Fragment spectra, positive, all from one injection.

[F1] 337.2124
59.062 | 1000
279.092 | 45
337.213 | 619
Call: Ion formula probably C18H29N2O4+. Some main peaks are unassigned, so the spectrum may be mixed. Observed at 4.9 min.

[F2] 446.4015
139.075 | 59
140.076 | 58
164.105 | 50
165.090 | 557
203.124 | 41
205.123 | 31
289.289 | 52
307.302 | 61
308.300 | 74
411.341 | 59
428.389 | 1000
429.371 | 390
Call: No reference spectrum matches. Ranked ion formulas (unconfirmed): C29H52NO2+, score 0.94. If right, neutral C29H51NO2, [M+H]+. If C29H52NO2+: fragment formulas: 429.371 C29H49O2+, 428.389 C29H50NO+, 289.289 C21H37+, 165.090 C10H13O2+, 139.075 C8H11O2+. Precursor loses H2O to 428.389. Observed at 5.0 min.

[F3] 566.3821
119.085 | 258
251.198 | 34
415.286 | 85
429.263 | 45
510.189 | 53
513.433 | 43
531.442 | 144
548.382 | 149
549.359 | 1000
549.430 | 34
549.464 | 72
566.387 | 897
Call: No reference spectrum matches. Ranked ion formulas (unconfirmed): C33H53NNaO5+, score 0.09. Fragments with one fitting formula: 119.085 C9H11+. Observed at 3.5 min.

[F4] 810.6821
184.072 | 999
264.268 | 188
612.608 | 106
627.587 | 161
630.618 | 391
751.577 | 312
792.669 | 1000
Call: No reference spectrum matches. No confident formula. Precursor loses H2O to 792.669, C6H12O6 to 630.618. Observed at 7.9 min.

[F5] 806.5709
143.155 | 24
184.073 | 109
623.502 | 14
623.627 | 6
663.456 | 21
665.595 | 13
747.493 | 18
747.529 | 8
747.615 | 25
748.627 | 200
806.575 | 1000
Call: Ion formula probably C46H81NO8P+. This spectrum alone may not be enough to confirm it. Observed at 7.6 min.

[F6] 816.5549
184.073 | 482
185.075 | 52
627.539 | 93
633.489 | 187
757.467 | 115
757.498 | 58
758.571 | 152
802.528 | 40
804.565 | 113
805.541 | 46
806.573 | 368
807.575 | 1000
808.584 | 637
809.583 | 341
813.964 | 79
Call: Ion formula probably C45H80NNaO8P+. This spectrum alone may not be enough to confirm it. Observed at 6.0 min.

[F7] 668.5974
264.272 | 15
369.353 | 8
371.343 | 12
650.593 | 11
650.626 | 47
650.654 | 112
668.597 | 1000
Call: Ion formula C42H79NNaO3+; adduct and structure open. Another ion of the same compound would help confirm this. Observed at 8.2 min.

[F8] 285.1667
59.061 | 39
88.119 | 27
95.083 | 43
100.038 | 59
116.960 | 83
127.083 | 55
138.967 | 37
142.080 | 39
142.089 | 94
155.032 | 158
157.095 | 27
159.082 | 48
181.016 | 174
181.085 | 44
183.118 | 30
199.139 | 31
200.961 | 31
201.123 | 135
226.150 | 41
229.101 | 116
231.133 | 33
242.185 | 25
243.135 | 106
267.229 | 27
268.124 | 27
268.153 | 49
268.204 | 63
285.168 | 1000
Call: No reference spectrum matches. No confident formula. Fragments with one fitting formula: 59.061 C2H7N2+. Observed at 4.5 min.

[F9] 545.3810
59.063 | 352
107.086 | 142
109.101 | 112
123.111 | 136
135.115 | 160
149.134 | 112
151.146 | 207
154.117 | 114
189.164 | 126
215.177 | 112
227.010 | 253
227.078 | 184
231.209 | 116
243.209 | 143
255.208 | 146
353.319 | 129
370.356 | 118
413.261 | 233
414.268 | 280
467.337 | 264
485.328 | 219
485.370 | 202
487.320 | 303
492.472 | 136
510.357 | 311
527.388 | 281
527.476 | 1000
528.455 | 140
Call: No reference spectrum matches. No confident formula. Fragments with one fitting formula: 109.101 C8H13+, 107.086 C8H11+. Observed at 5.0 min.

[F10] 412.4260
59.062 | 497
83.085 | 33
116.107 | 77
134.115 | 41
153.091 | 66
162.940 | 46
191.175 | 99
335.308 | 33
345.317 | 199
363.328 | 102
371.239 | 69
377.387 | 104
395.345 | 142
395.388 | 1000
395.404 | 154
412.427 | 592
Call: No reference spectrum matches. No confident formula. Precursor loses H2O + NH3 to 377.387. Fragments with one fitting formula: 116.107 C6H14NO+. Observed at 5.0 min.

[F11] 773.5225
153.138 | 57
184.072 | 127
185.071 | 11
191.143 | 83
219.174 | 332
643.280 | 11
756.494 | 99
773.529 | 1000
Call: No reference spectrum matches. No confident formula. Precursor loses NH3 to 756.494. Fragments with one fitting formula: 153.138 C9H17N2+. Observed at 4.7 min.

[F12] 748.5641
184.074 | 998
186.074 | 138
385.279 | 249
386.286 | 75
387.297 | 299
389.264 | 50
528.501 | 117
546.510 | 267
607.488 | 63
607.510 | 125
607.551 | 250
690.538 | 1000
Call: Ion formula probably C44H79NO6P+. This scan alone may not settle the call. Observed at 6.0 min.
Peaks: 184.074 = C5H15NO4P+; 386.286 = C28H36N+; 607.488 = C37H68O4P+ loss of C7H11NO2; 607.510 = C41H67O3+ loss of C3H12NO3P; 690.538 = C42H75O5P+•

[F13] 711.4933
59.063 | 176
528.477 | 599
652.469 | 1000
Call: Ion formula probably C42H67N2O7+. Another ion of the same compound would help confirm this. Observed at 5.4 min.
Peaks: 528.477 = C35H62NO2+ loss of C7H5NO5; 652.469 = C41H64O6+•

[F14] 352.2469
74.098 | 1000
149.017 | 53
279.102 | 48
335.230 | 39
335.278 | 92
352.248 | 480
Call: Ion formula probably C20H34NO4+. This scan alone may not settle the call. Observed at 4.4 min.

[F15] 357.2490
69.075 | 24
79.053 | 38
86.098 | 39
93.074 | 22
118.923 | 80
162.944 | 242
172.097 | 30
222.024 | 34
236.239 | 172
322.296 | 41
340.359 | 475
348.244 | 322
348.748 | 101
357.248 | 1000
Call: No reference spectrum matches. No confident formula. Fragments with one fitting formula: 172.097 C8H14NO3+, 79.053 C6H7+. Observed at 5.1 min.

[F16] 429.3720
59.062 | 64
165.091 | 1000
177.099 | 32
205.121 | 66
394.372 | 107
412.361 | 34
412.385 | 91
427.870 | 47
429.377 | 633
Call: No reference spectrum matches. Ranked ion formulas (unconfirmed): C29H49O2+, score 0.50. Observed at 3.6 min.

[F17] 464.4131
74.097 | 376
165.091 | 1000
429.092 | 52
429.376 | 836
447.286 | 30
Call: Ion formula probably C29H54NO3+. Observed at 3.6 min.
Peaks: 165.091 = C10H13O2+

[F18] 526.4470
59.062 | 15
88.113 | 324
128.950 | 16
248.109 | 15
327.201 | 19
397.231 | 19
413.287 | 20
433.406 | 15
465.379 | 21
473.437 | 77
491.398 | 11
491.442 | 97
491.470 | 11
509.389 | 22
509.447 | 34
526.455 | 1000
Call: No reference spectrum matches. Ranked ion formulas (unconfirmed): C31H60NO5+, score 0.23. Fragments with one fitting formula: 88.113 C5H14N+. Observed at 4.0 min.

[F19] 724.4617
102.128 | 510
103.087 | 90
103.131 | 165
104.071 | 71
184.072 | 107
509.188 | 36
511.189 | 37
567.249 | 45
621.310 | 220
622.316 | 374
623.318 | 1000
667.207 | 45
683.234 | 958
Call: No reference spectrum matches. No confident formula. Fragments with one fitting formula: 104.071 C4H10NO2+, 103.087 C4H11N2O+, 102.128 C6H16N+. Observed at 4.8 min.

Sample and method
Species: Homo sapiens
Neuropathy: no neuropathy
Clinical group: Pre-diabetic
Material: plasma
Method: reversed-phase LC-MS QTOF positive mode
Project: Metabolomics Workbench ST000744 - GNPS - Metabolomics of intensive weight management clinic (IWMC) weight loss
